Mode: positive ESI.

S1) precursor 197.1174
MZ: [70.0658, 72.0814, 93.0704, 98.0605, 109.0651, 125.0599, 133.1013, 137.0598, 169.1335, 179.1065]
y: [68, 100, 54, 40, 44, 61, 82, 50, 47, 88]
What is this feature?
Mass differences fit H2O to 179.1065, CH2O2 + H2O to 133.1013. Fragments with one fitting formula: 133.1013 C10H13+, 125.0599 C7H9O2+, 109.0651 C7H9O+, 93.0704 C7H9+. RT 497 s.

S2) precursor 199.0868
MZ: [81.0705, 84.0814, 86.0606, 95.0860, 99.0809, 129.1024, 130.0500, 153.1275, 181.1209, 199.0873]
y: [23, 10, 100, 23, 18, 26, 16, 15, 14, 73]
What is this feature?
Best ion formula, uncertain: C12H11N2O+. RT 505 s.

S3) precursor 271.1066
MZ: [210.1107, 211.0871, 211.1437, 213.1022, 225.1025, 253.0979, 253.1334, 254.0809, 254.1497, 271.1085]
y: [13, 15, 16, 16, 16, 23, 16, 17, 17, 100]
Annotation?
Mass differences fit NH3 to 254.0809, CH2O2 to 225.1025. RT 486 s.

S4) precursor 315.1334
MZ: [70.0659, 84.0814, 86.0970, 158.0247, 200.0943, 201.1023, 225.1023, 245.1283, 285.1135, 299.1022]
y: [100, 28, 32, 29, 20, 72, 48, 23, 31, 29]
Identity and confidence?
Fragments with one fitting formula: 86.0970 C5H12N+, 84.0814 C5H10N+. Commonly read as 86.0970 (leucine or isoleucine immonium), 84.0814 (lysine or pipecolate immonium), though other structures fit. RT 483 s.

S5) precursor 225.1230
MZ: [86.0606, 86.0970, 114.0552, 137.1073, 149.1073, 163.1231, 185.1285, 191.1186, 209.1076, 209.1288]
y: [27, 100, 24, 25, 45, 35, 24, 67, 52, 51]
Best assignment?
C11H17N2O3+; most likely C11H16N2O3 as [M+H]+. No structure assigned. A better scan would help confirm this. (p = 0.72). RT 493 s.
Peaks:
86.0606 C4H8NO+
86.0970 C5H12N+
114.0552 C5H8NO2+
137.1073 C8H13N2+ loss of C3H4O3
149.1073 C9H13N2+ loss of C2H4O3
163.1231 C10H15N2+ loss of CH2O3

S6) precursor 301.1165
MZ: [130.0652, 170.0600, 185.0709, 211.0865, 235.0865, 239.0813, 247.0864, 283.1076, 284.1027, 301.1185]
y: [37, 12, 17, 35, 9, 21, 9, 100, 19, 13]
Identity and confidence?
Reads as metal adduct ion. (p = 0.53). RT 488 s.

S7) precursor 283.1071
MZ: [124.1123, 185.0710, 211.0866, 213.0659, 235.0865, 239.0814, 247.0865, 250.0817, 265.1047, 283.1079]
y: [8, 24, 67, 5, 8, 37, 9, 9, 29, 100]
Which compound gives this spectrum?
C16H15N2O3+; most likely C16H14N2O3 as [M+H]+. No structure assigned. (p = 0.83). RT 484 s.
Peaks:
185.0710 C11H9N2O+ loss of C5H6O2
211.0866 C13H11N2O+ loss of C3H4O2
213.0659 C12H9N2O2+ loss of C4H6O
235.0865 C15H11N2O+ loss of CH4O2
239.0814 C14H11N2O2+ loss of C2H4O
247.0865 C16H11N2O+ loss of 2 H2O
283.1079 C16H15N2O3+ precursor

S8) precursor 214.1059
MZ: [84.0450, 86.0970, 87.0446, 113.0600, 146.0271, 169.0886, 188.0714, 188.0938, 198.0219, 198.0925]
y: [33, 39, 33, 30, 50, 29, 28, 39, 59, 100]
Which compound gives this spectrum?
Fragments with one fitting formula: 113.0600 C6H9O2+, 87.0446 C4H7O2+, 86.0970 C5H12N+. Commonly read as 86.0970 (leucine or isoleucine immonium), though other structures fit. RT 483 s.

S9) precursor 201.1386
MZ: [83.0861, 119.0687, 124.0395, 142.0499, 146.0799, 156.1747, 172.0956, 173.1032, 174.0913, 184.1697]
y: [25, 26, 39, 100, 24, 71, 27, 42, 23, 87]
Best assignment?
Fragments with one fitting formula: 83.0861 C6H11+. RT 494 s.

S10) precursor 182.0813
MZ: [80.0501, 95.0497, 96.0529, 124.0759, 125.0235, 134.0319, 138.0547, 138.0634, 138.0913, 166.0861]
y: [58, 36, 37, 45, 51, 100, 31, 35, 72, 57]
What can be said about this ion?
C9H12NO3+; most likely C9H11NO3 as [M+H]+. No structure assigned. (p = 0.70). RT 496 s.
Peaks:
80.0501 C5H6N+
95.0497 C6H7O+ loss of C3H5NO2
124.0759 C7H10NO+ loss of C2H2O2
125.0235 C6H5O3+ loss of C3H7N
138.0547 C7H8NO2+ loss of C2H4O
138.0913 C8H12NO+ loss of CO2

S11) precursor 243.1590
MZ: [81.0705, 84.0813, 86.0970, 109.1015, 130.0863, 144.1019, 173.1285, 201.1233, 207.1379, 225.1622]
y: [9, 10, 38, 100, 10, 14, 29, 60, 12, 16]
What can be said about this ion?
Mass differences fit 2 H2O to 207.1379. Fragments with one fitting formula: 173.1285 C8H17N2O2+, 109.1015 C8H13+, 86.0970 C5H12N+, 84.0813 C5H10N+, 81.0705 C6H9+. Commonly read as 86.0970 (leucine or isoleucine immonium), though other structures fit. RT 500 s.

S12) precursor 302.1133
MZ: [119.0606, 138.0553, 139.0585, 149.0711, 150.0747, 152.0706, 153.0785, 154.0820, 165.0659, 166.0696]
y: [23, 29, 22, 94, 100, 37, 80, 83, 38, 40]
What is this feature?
Composition C15H16N3O4+; not identified further. (p = 0.94). RT 486 s.
Peaks:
119.0606 C7H7N2+
138.0553 C7H8NO2+
149.0711 C8H9N2O+
152.0706 C8H10NO2+
153.0785 C8H11NO2+•
165.0659 C8H9N2O2+

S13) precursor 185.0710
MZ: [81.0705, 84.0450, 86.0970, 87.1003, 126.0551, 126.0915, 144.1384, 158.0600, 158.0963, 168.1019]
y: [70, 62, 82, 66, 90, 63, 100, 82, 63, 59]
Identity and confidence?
Best ion formula, uncertain: C11H9N2O+. Possibly formed in the source. Some main peaks are unassigned, so the spectrum may be mixed. RT 503 s.

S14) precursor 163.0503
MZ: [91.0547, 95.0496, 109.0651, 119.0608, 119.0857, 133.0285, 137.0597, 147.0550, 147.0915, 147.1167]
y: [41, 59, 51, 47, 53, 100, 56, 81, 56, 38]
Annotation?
C8H7N2O2+; most likely C8H6N2O2 as [M+H]+. No structure assigned. Some main peaks are unassigned, so the spectrum may be mixed. RT 499 s.

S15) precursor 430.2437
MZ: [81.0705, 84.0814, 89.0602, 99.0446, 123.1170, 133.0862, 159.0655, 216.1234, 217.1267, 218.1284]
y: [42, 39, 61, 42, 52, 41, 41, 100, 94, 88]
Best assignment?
Best ion formula, uncertain: C21H36NO8+. A better scan would help confirm this. (p = 0.81). RT 496 s.
Peaks:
81.0705 C6H9+
84.0814 C5H10N+
89.0602 C4H9O2+
99.0446 C5H7O2+
123.1170 C9H15+
133.0862 C6H13O3+
159.0655 C7H11O4+
216.1234 C10H18NO4+

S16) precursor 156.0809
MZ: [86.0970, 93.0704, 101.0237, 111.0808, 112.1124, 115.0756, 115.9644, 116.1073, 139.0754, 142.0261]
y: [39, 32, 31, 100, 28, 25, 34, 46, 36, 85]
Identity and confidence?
Unassigned. RT 496 s.

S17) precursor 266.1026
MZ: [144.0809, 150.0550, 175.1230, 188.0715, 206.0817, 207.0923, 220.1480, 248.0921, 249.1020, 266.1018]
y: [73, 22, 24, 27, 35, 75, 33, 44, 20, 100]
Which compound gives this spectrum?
Best ion formula, uncertain: C13H16NO5+. (p = 0.84). RT 489 s.
Ranked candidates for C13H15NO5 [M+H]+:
5,6,7-Trimethoxy-1-methyl-1H-indole-2-carboxylic acid, COc1cc2cc(C(=O)O)n(C)c2c(OC)c1OC: 10%
something else: 90%
Peaks:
144.0809 C10H10N+
150.0550 C8H8NO2+
188.0715 C11H10NO2+ loss of C2H6O3
206.0817 C11H12NO3+ loss of C2H4O2
248.0921 C13H14NO4+ loss of H2O
266.1018 C13H16NO5+ precursor

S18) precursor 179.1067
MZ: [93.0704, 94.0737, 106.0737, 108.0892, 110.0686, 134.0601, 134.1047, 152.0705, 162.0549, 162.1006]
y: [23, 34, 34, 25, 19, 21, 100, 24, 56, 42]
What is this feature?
Fragments with one fitting formula: 93.0704 C7H9+. RT 492 s.

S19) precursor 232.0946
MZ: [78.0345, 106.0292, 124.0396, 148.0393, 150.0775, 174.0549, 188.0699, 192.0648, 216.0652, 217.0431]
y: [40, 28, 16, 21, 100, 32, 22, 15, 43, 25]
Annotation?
Composition C11H15NNaO3+; not identified further. Another ion of the same compound would help confirm this. RT 490 s.

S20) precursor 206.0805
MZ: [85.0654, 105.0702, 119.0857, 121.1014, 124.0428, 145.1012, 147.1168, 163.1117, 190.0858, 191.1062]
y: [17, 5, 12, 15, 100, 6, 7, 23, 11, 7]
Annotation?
Reads as calcium adduct ion (CaC6H15N4Na+). (p = 0.55). RT 491 s.

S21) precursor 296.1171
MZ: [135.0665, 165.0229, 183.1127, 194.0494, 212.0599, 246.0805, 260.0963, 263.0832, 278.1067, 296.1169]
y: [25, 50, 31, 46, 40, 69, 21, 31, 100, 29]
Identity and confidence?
Best ion formula, uncertain: C12H18N5O2S+. (p = 0.81). RT 505 s.
Peaks:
135.0665 C6H7N4+
165.0229 C6H5N4S+
183.1127 C9H15N2O2+
194.0494 C7H8N5S+
212.0599 C7H10N5OS+ loss of C5H8O
246.0805 C11H12N5S+ loss of CH6O2
260.0963 C12H14N5S+ loss of 2 H2O
263.0832 C11H13N5OS+•
278.1067 C12H16N5OS+ loss of H2O
296.1169 C12H18N5O2S+ precursor

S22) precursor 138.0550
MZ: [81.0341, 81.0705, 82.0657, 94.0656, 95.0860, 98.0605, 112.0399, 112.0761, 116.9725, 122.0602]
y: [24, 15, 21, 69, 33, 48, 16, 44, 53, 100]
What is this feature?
Composition C7H8NO2+; not identified further. RT 483 s.

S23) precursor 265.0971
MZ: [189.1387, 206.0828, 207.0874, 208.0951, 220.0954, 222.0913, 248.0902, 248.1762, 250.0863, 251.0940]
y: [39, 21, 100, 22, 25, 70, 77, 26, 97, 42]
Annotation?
Composition C16H13N2O2+; not identified further. A better scan would help confirm this. Some main peaks are unassigned, so the spectrum may be mixed. RT 504 s.

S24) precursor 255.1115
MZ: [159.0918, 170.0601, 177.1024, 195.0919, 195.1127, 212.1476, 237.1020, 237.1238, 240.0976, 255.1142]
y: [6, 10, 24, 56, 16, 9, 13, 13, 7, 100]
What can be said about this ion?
Mass differences fit H2O to 237.1020, C2H4O2 to 195.0919. Fragments with one fitting formula: 159.0918 C10H11N2+. RT 485 s.

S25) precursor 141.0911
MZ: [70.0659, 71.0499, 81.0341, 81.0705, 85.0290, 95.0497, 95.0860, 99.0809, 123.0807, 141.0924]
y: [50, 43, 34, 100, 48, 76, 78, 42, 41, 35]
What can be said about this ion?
Mass differences fit CH2O2 to 95.0860, C2H6O to 95.0497, C4H8 to 85.0290, C2H4O2 to 81.0705. Fragments with one fitting formula: 123.0807 C8H11O+, 99.0809 C6H11O+, 95.0860 C7H11+, 95.0497 C6H7O+, 85.0290 C4H5O2+, 81.0705 C6H9+, 81.0341 C5H5O+. RT 487 s.

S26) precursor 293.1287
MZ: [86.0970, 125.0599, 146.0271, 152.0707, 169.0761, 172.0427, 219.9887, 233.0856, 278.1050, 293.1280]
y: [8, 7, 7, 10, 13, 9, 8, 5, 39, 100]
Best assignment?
Best ion formula, uncertain: C18H17N2O2+. (p = 0.83). RT 499 s.
Peaks:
125.0599 C7H9O2+
152.0707 C8H10NO2+
169.0761 C11H9N2+
278.1050 C17H14N2O2+•
293.1280 C18H17N2O2+ precursor

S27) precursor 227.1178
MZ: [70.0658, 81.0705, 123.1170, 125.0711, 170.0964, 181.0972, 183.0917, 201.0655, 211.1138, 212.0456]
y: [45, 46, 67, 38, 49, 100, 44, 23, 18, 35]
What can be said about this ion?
Best ion formula, uncertain: C14H15N2O+. A better scan would help confirm this. RT 495 s.

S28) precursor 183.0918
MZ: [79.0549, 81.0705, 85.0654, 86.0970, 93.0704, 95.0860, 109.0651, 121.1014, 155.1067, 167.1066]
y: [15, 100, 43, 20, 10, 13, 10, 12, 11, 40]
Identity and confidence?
Best ion formula, uncertain: C12H11N2+. RT 488 s.

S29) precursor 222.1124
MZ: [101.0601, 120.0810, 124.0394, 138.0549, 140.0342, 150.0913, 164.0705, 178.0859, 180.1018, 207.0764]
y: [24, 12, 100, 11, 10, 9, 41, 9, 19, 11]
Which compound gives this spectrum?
C12H16NO3+; most likely C12H15NO3 as [M+H]+. No structure assigned. (p = 0.84). RT 509 s.
Peaks:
101.0601 C5H9O2+
120.0810 C8H10N+
124.0394 C6H6NO2+ loss of C6H10O
138.0549 C7H8NO2+ loss of C5H8O
140.0342 C6H6NO3+ loss of C6H10
150.0913 C9H12NO+ loss of C3H4O2
164.0705 C9H10NO2+ loss of C3H6O
178.0859 C10H12NO2+ loss of C2H4O
180.1018 C10H14NO2+ loss of C2H2O

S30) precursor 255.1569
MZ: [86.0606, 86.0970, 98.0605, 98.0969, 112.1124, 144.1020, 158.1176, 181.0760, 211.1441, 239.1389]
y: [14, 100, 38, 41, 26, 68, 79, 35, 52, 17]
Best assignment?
Fragments with one fitting formula: 112.1124 C7H14N+, 98.0969 C6H12N+, 86.0970 C5H12N+. Commonly read as 86.0970 (leucine or isoleucine immonium), though other structures fit. RT 500 s.

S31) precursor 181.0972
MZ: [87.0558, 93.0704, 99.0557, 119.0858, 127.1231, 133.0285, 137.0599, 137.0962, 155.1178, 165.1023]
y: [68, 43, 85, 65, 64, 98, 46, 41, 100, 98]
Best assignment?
Best ion formula, uncertain: C9H13N2O2+. RT 506 s.

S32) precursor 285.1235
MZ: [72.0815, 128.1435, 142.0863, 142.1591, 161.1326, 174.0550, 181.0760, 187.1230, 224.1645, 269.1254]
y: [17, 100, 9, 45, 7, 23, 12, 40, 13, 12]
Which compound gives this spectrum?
Best ion formula, uncertain: C16H17N2O3+. A better scan would help confirm this. Some main peaks are unassigned, so the spectrum may be mixed. RT 494 s.

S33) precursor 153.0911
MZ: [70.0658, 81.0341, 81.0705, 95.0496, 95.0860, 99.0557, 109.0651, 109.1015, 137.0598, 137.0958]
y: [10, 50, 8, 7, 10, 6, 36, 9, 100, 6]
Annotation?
Fragments with one fitting formula: 109.1015 C8H13+, 109.0651 C7H9O+, 99.0557 C4H7N2O+, 95.0860 C7H11+, 95.0496 C6H7O+, 81.0705 C6H9+, 81.0341 C5H5O+. RT 510 s.

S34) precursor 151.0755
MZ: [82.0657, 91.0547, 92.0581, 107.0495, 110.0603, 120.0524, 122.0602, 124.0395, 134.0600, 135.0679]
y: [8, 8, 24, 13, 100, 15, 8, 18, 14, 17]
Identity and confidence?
C9H11O2+; most likely C9H10O2 as [M+H]+. No structure assigned. Some main peaks are unassigned, so the spectrum may be mixed. RT 506 s.

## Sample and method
Organism or sample type: Streptomyces scabies
Instrument: Q Exactive
Study design: Streptomyces species, including clavulanic acid producers, were grown on solid media and extracted with methanol (M) or PBS. Extracts were compared by untargeted LC-MS/MS to link metabolites to biosynthetic gene clusters. Runs include overexpression and knockout strains versus wild type, several media, environmental samples, media controls and blanks.
Genotype: knockout
Extract: methanol
Medium: YMS
Dataset: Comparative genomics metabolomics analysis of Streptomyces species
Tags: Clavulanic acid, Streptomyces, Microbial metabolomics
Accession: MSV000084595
